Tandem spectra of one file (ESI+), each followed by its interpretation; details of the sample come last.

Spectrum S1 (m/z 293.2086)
strong (above 20% of base peak): [293.209 [C16H30NaO3+ precursor]]
medium (5-20%): [95.086 [C7H11+] 99.080 [C6H11O+] 101.060 [C5H9O2+] 123.080 [C8H11O+] 135.116 [C10H15+] 167.010 177.128 181.122 [C11H17O2+] 275.202]
C16H30NaO3+; most likely C16H30O3 as [M+Na]+. No structure assigned. Another ion of the same compound would help confirm this. Observed at 23.9 min.

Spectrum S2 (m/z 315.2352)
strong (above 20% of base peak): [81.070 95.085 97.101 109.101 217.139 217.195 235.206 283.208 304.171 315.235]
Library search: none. Candidate ion formulas, none certain: C18H35O2S+ 0.67. If C18H35O2S+: fragment formulas: 283.208 C17H31OS+, 235.206 C16H27O+, 217.195 C16H25+, 109.101 C8H13+, 97.101 C7H13+, 95.085 C7H11+, 81.070 C6H9+. Neutral losses: CH4O to 283.208. Observed at 24.0 min.

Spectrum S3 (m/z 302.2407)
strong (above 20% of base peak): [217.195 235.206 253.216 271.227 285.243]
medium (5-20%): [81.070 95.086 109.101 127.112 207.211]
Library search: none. No formula scored well. Small ions: 95.086 C7H11+, 81.070 C6H9+. Observed at 24.0 min.

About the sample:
Listed for the study as a whole: Synechococcus, environmental samples
Mass spectrometer: Q Exactive HF
Preparation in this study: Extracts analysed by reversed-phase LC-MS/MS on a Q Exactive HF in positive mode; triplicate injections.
Study design: Interlaboratory comparison of LC-MS/MS analysis of marine dissolved organic matter (DOM) and an algae extract. Samples include an algae extract, a marine DOM sample, and mixtures of the two at different ratios, with QC mix and water blanks.
Run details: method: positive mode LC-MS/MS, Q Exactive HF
Project: DOM Interlab-LCMS 2021 - Lab24
MassIVE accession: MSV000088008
